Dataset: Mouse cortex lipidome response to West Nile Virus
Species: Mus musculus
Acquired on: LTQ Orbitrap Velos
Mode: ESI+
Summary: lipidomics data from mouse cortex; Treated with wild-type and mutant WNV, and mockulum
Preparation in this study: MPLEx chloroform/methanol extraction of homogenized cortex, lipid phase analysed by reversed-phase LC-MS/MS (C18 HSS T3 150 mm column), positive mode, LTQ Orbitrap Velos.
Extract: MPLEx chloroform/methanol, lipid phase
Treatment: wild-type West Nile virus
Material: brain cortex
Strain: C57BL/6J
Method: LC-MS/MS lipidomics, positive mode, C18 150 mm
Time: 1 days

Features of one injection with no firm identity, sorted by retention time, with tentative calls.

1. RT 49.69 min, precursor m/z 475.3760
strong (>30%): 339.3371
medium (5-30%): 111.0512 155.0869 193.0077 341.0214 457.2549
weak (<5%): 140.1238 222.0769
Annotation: Tentative composition C30H51O4+. This scan alone may not settle the call. Some main peaks are unassigned, so the spectrum may be mixed.

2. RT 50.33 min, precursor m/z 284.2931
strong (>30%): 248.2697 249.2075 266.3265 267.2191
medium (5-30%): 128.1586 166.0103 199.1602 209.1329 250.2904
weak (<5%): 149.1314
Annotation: Tentative composition C18H38NO+. This scan alone may not settle the call.

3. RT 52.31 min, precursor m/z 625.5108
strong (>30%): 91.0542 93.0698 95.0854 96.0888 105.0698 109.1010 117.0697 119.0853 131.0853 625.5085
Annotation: Small ions: 131.0853 C10H11+, 119.0853 C9H11+, 117.0697 C9H9+, 109.1010 C8H13+, 105.0698 C8H9+, 95.0854 C7H11+, 93.0698 C7H9+, 91.0542 C7H7+. Possible markers: 91.0542 (benzyl or tropylium).

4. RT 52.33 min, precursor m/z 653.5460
strong (>30%): 91.0542 93.0697 95.0854 105.0697 109.1010 117.0696 119.0853 131.0853 653.5450
medium (5-30%): 97.1010
Annotation: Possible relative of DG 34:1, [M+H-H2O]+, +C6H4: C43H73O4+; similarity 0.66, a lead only. Ranked ion formulas (unconfirmed): C43H73O4+, score 0.21. Small ions: 131.0853 C10H11+, 119.0853 C9H11+, 117.0696 C9H9+, 109.1010 C8H13+, 105.0697 C8H9+, 97.1010 C7H13+, 95.0854 C7H11+, 93.0697 C7H9+, 91.0542 C7H7+. Possible markers: 91.0542 (benzyl or tropylium).

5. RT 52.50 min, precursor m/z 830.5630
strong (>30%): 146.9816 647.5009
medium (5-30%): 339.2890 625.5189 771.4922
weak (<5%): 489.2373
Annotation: Likely formula C46H82NO8P ([M+Na]+, ion C46H82NNaO8P+). Class: Glycerophospholipids. Confidence 0.78.
Assigned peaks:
771.4922: C43H73NaO8P+
625.5189: C41H69O4+
489.2373: C25H39NaO6P+
339.2890: C21H39O3+
146.9816: C2H5NaO4P+

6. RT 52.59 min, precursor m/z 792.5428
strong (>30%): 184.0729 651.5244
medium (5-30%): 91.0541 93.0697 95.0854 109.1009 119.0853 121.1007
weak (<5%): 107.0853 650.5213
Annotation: Tentative composition C45H77NO8P+. What was isolated is the M+2 isotope of that ion. Confidence 0.73.

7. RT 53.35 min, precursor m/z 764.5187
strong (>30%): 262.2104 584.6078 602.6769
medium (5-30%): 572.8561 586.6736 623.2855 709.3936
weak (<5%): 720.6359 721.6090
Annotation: Tentative composition C43H75NO8P+. This scan alone may not settle the call. Some main peaks are unassigned, so the spectrum may be mixed.

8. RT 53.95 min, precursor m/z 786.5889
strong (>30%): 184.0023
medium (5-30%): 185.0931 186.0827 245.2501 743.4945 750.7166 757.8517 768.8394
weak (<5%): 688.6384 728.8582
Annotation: Tentatively the lipid PC 36:3 (C44H82NO8P, [M+H]+). What was isolated is the M+2 isotope of that ion. Confidence 0.66.

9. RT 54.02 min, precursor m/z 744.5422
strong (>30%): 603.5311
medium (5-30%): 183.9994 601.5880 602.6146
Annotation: Probably PE 36:3, C41H76NO8P, as [M+H]+. What was isolated is the M+2 isotope of that ion. Confidence 0.86.

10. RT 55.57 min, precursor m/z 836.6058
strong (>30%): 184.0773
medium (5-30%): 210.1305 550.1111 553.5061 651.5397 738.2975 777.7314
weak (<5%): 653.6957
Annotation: Tentative composition C44H86NO13+.

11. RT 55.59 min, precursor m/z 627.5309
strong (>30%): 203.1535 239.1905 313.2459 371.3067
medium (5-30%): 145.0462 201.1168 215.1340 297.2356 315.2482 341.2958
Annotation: Composition C41H71O4+; not identified further. This scan alone may not settle the call. Some main peaks are unassigned, so the spectrum may be mixed.

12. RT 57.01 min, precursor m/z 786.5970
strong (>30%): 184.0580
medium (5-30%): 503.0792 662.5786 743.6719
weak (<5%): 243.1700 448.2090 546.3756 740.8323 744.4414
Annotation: Tentative composition C44H85NO8P+.

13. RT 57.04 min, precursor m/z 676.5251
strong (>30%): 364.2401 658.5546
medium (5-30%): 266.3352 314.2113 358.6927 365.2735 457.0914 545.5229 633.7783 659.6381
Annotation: Tentative composition C37H75NO7P+. This scan alone may not settle the call.

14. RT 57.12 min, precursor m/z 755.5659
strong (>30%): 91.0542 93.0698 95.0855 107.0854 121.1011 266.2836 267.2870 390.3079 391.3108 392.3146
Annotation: Small ions: 121.1011 C9H13+, 107.0854 C8H11+, 95.0855 C7H11+, 93.0698 C7H9+, 91.0542 C7H7+. Possible markers: 91.0542 (benzyl or tropylium).

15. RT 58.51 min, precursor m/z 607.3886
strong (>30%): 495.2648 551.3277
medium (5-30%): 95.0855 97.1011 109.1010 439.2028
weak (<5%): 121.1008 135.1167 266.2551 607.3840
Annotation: Likely formula C38H55O4P ([M+H]+, ion C38H56O4P+). Confidence 0.81.
Assigned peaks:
607.3840: C38H56O4P+ (precursor)
551.3277: C34H48O4P+
495.2648: C30H40O4P+
439.2028: C26H32O4P+
135.1167: C10H15+
121.1008: C9H13+
109.1010: C8H13+
97.1011: C7H13+
95.0855: C7H11+
Candidates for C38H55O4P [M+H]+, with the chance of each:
CC(C)(C)c1ccc(OP(=O)(Oc2ccc(C(C)(C)C)cc2C(C)(C)C)Oc2ccc(C(C)(C)C)cc2C(C)(C)C)cc1 (in silico) 15%
(2-tert-butylphenyl) bis(2,4-ditert-butylphenyl) phosphate, CC(C)(C)c1ccc(OP(=O)(Oc2ccccc2C(C)(C)C)Oc2ccc(C(C)(C)C)cc2C(C)(C)C)c(C(C)(C)C)c1 6%
something else 79%

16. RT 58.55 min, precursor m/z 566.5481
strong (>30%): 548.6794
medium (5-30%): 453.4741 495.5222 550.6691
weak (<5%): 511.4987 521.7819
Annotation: Composition C36H72NO3+; not identified further. This scan alone may not settle the call. Some main peaks are unassigned, so the spectrum may be mixed.

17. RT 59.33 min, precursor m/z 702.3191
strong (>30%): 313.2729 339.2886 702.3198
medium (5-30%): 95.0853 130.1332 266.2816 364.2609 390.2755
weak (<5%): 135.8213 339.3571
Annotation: Small ions: 130.1332 C6H16N3+, 95.0853 C7H11+.

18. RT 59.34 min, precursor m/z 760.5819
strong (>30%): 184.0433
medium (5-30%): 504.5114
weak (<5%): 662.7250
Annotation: Tentative composition C42H83NO8P+. Confidence 0.89.
Assigned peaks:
504.5114: C34H66NO+

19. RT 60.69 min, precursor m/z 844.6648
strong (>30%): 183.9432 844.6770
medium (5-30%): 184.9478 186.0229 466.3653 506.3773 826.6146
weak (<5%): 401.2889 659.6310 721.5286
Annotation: Tentative composition C48H93NO8P+. What was isolated is the M+2 isotope of that ion.

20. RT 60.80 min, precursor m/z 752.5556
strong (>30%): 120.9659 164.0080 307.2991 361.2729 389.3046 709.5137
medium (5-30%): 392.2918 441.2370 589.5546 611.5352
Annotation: Tentative composition C41H80NNaO7P+. This ion alone may not settle the call. Confidence 0.80.
Assigned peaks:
709.5137: C39H75NaO7P+
611.5352: C39H72NaO3+
441.2370: C21H39NaO6P+
389.3046: C25H41O3+
361.2729: C23H37O3+
307.2991: C21H39O+
164.0080: C2H8NNaO4P+

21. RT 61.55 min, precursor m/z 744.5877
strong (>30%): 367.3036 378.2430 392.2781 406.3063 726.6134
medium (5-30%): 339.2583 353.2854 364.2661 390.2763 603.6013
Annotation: Tentative composition C42H83NO7P+.

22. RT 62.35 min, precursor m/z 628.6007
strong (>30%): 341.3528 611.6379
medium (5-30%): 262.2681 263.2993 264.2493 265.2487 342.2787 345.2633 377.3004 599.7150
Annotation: Composition C42H78NO2+; not identified further. This scan alone may not settle the call. Some main peaks are unassigned, so the spectrum may be mixed.

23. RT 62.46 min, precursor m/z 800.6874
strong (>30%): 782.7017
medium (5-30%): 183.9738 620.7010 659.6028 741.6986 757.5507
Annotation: Tentative composition C47H92NO8+. What was isolated is the M+2 isotope of that ion.

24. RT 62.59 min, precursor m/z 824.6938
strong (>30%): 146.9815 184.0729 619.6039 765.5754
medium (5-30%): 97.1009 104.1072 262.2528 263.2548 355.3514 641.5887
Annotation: Small ions: 104.1072 C5H14NO+, 97.1009 C7H13+.

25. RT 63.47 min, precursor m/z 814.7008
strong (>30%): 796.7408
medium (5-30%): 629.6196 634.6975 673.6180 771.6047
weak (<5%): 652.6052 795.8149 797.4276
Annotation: Tentative composition C48H94NO8+. What was isolated is the M+2 isotope of that ion.

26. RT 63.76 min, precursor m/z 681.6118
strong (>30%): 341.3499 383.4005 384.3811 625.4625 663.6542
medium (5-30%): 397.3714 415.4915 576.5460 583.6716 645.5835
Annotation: Tentative composition C41H81N2O5+. This scan alone may not settle the call.

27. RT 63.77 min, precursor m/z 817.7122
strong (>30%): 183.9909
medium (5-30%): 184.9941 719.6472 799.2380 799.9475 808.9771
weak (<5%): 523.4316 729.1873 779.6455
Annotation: Tentative composition C47H98N2O6P+. This scan alone may not settle the call.

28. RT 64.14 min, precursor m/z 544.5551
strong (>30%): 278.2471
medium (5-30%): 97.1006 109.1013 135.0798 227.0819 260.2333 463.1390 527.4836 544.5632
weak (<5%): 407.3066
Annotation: Small ions: 109.1013 C8H13+, 97.1006 C7H13+.

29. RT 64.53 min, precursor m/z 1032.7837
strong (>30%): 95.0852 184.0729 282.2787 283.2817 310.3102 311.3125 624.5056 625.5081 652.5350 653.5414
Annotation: Small ions: 95.0852 C7H11+.

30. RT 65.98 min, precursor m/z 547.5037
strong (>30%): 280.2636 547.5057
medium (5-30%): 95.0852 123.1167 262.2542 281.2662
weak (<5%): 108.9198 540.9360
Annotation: Small ions: 123.1167 C9H15+, 95.0852 C7H11+.
